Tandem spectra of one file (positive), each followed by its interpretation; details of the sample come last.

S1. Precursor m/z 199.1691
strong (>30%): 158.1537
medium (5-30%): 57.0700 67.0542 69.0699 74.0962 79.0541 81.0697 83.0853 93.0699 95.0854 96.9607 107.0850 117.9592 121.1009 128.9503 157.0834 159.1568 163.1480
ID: Likely formula C12H22O2 ([M+H]+, ion C12H23O2+). Some main peaks are unassigned, so the spectrum may be mixed. Eluted at 10.3 min.

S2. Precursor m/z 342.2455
strong (>30%): 75.0259 [C3H7S+]
medium (5-30%): 93.0363 [C3H9OS+] 117.0727 [C6H13S+] 301.1393
weak (<5%): 95.0855 105.0332 [C7H5O+] 133.0648 [C9H9O+] 163.0752 [C10H11O2+] 256.2094 268.7139 300.1975
ID: Best ion formula, uncertain: C19H36NO2S+. This scan alone may not settle the call. (p = 0.76). Eluted at 10.3 min.

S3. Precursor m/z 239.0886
strong (>30%): 59.0491 [C3H7O+] 105.0335 [C7H5O+] 149.0595 [C9H9O2+] 163.0751 [C10H11O2+] 239.0895 [C10H16NaO5+ (precursor)]
medium (5-30%): 63.8947 81.0701 [C6H9+] 93.0697 [C7H9+] 111.0450 121.1007 [C9H13+] 123.0808 [C8H11O+] 123.1171 169.0480 175.1103
weak (<5%): 56.9405
ID: Likely formula C10H16O5 ([M+Na]+, ion C10H16NaO5+). This ion alone may not settle the call. (p = 0.76). Eluted at 10.3 min.

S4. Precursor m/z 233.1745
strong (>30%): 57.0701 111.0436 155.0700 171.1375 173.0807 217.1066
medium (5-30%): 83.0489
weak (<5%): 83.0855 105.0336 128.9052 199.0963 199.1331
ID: Likely formula C12H24O4 ([M+H]+, ion C12H25O4+). Some main peaks are unassigned, so the spectrum may be mixed. Eluted at 10.3 min.

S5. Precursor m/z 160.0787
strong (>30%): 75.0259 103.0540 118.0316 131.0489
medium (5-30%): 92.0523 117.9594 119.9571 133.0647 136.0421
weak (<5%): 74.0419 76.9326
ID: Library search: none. No formula scored well. Mass differences fit C3H6 to 118.0316. Eluted at 10.3 min.

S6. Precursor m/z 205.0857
strong (>30%): 149.0231 [C8H5O3+]
medium (5-30%): 57.0700 [C4H9+] 113.9636
weak (<5%): 87.0440 [C4H7O2+]
ID: Likely Monobutyl phthalate, CCCCOC(=O)c1ccccc1C(=O)O (C12H14O4, [M+H-H2O]+). (p = 0.73). Eluted at 10.3 min.
Structure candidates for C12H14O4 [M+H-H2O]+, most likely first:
0.73 Monobutyl phthalate, CCCCOC(=O)c1ccccc1C(=O)O
0.27 not listed

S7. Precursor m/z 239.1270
strong (>30%): 59.0493 [C3H7O+] 105.0334 [C7H5O+] 149.0593 [C9H9O2+] 163.0753 [C10H11O2+]
medium (5-30%): 81.0698 [C6H9+] 88.0531 89.0592 [C4H9O2+] 95.0854 [C7H11+] 123.0805 [C8H11O+] 123.1170 [C9H15+] 130.1591 168.0401 169.0492 [C8H9O4+]
weak (<5%): 107.0488 [C7H7O+] 137.0273 178.8976 228.2815
ID: Best ion formula, uncertain: C13H19O4+. (p = 0.71). Eluted at 10.3 min.

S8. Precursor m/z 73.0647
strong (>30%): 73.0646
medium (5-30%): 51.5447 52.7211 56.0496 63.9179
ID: Best ion formula, uncertain: C4H9O+. This scan alone may not settle the call. Eluted at 10.4 min.

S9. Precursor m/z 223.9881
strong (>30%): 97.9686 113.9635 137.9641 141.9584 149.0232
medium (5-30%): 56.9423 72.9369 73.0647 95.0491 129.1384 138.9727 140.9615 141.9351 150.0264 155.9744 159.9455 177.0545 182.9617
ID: Likely inorganic or metal-containing ion. (p = 0.80). Eluted at 10.4 min.

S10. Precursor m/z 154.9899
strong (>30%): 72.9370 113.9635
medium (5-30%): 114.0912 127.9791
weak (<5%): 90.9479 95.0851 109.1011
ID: Likely iron adduct ion: FeC4H7N2O+. (p = 0.96). Eluted at 10.4 min.

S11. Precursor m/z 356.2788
strong (>30%): 161.0958 [C11H13O+] 176.1195 [C12H16O+•] 177.0907 [C11H13O2+] 249.1847
medium (5-30%): 118.0776 [C9H10+•] 160.1248 162.0992 250.1882
weak (<5%): 133.1012 159.0806 159.1164 175.1114 [C12H15O+]
ID: Tentatively 1,4-bis(2-tert-butylperoxypropan-2-yl)benzene, CC(C)(C)OOC(C)(C)c1ccc(C(C)(C)OOC(C)(C)C)cc1 (C20H34O4, [M+NH4]+). (p = 0.57). Eluted at 10.4 min.
Structure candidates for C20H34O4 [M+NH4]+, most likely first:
0.57 1,4-bis(2-tert-butylperoxypropan-2-yl)benzene, CC(C)(C)OOC(C)(C)c1ccc(C(C)(C)OOC(C)(C)C)cc1
0.43 not listed

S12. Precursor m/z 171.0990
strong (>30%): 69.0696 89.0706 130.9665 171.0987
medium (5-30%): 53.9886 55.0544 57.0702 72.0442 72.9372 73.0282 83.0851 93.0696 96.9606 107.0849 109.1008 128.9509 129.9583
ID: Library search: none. No formula scored well. Small ions: 107.0849 C8H11+, 57.0702 C4H9+. Eluted at 10.4 min.

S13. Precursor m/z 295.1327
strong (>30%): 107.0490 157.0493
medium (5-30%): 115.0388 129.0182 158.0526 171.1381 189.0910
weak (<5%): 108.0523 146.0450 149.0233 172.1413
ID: Tentatively 1,7-bis(4-hydroxyphenyl)hepta-4E-6E-dien-3-one, O=C(C=CC=Cc1ccc(O)cc1)CCc1ccc(O)cc1 or a related isomer (C19H18O3, [M+H]+). Some main peaks are unassigned, so the spectrum may be mixed. Eluted at 10.5 min.

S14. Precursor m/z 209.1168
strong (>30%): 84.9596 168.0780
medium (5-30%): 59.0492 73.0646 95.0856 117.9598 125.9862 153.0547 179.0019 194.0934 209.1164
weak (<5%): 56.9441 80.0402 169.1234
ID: Likely formula C12H16O3 ([M+H]+, ion C12H17O3+). Some main peaks are unassigned, so the spectrum may be mixed. Eluted at 10.5 min.

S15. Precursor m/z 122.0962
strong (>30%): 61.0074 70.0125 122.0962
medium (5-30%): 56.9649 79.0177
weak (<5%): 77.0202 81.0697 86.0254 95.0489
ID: Best ion formula, uncertain: C8H12N+. This ion alone may not settle the call. Eluted at 10.5 min.

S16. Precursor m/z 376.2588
strong (>30%): 376.2583 [C21H34N3O3+ (precursor)]
medium (5-30%): 209.1284 [C11H17N2O2+] 292.2007 [C16H26N3O2+] 293.1849 [C16H25N2O3+] 302.1855 [C17H24N3O2+]
weak (<5%): 57.0700 [C4H9+] 75.0259 81.0698 [C6H9+] 107.0851 [C8H11+] 109.1011 [C8H13+] 118.0316 135.1165 [C10H15+] 135.9933 275.1765 303.1902 305.1813 309.1121 358.2485 [C21H32N3O2+]
ID: Likely CC(C)(C)C(=O)Nc1cc(NC(=O)C(C)(C)C)cc(NC(=O)C(C)(C)C)c1 (C21H33N3O3, [M+H]+). (p = 0.75). Eluted at 10.5 min.
Structure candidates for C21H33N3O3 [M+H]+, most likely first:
0.75 CC(C)(C)C(=O)Nc1cc(NC(=O)C(C)(C)C)cc(NC(=O)C(C)(C)C)c1
0.25 not listed

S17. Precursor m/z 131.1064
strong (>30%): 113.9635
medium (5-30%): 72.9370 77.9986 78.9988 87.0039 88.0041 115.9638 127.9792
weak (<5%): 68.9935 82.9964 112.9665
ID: Best ion formula, uncertain: C7H15O2+. The call may need more than this one scan. Some main peaks are unassigned, so the spectrum may be mixed. Eluted at 10.5 min.

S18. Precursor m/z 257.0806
strong (>30%): 137.0229 [C7H5O3+] 147.0436 [C9H7O2+] 257.0799 [C15H13O4+ (precursor)]
medium (5-30%): 57.0698 211.0750 [C14H11O2+] 239.0695 [C15H11O3+]
weak (<5%): 69.0695 81.0696 216.0964 241.1797
ID: Tentatively isoliquiritigenin, O=C(C=Cc1ccc(O)cc1)c1ccc(O)cc1O or a related isomer (C15H12O4, [M+H]+). (p = 0.65). Eluted at 10.5 min.
Structure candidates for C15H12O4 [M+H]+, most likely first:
0.34 isoliquiritigenin, O=C(C=Cc1ccc(O)cc1)c1ccc(O)cc1O
0.09 O=C1C(=C2C=CC(O)=CC2)COc2cc(O)ccc21
0.08 Liquiritigenin, O=C1CC(c2ccc(O)cc2)Oc2cc(O)ccc21
0.49 not listed

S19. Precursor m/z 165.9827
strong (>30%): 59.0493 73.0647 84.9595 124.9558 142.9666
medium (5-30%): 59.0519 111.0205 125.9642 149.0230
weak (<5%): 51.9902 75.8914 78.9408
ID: Likely inorganic or metal-containing ion. This scan alone may not settle the call. (p = 0.78). Eluted at 10.5 min.

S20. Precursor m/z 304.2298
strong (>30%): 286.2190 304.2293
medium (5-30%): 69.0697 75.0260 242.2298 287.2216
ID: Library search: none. Tentative formulas, best first: C16H34NO2S+ (score 0.40, explains 73%). Mass differences fit H2O to 286.2190. Small ions: 69.0697 C5H9+. Eluted at 10.5 min.

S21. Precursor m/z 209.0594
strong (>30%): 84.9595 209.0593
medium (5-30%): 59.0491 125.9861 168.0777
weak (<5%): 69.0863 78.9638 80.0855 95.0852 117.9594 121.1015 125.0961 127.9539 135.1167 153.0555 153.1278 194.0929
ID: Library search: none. No formula scored well. Small ions: 59.0491 C3H7O+. Eluted at 10.5 min.

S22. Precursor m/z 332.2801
strong (>30%): 95.0854 [C7H11+] 135.1166 [C10H15+] 149.0592
medium (5-30%): 75.0258 83.0854 [C6H11+] 91.0536 [C7H7+] 93.0699 [C7H9+] 97.0645 [C6H9O+] 98.9838 107.0852 [C8H11+] 109.1008 [C8H13+] 111.0803 [C7H11O+] 121.1007 [C9H13+] 149.1321 [C11H17+] 153.1270 [C10H17O+]
weak (<5%): 81.0697 [C6H9+]
ID: Likely formula C18H34O4 ([M+NH4]+, ion C18H38NO4+). (p = 0.86). Eluted at 10.5 min.

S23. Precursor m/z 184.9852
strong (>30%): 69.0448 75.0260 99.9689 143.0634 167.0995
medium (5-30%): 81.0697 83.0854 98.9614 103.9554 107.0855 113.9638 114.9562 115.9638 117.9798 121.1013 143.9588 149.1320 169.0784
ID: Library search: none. No formula scored well. Eluted at 10.5 min.

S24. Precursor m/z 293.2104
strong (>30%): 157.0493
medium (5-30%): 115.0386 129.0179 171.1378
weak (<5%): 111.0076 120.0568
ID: The ion is C18H29O3+. This scan alone may not settle the call. Some main peaks are unassigned, so the spectrum may be mixed. Eluted at 10.5 min.

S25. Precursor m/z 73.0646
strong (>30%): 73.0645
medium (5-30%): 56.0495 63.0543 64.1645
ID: The ion is C4H9O+. This scan alone may not settle the call. Eluted at 10.6 min.

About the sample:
Organisms in the study include: Aspergillaceae sp., Meruliaceae sp.
Mass spectrometer: Q Exactive Plus
This injection: method: reverse phase LC-MS/MS, Q Exactive Plus; extract: ethanol swab extract; material: surface swab of wetted wood coupon (microbial growth)
Dataset: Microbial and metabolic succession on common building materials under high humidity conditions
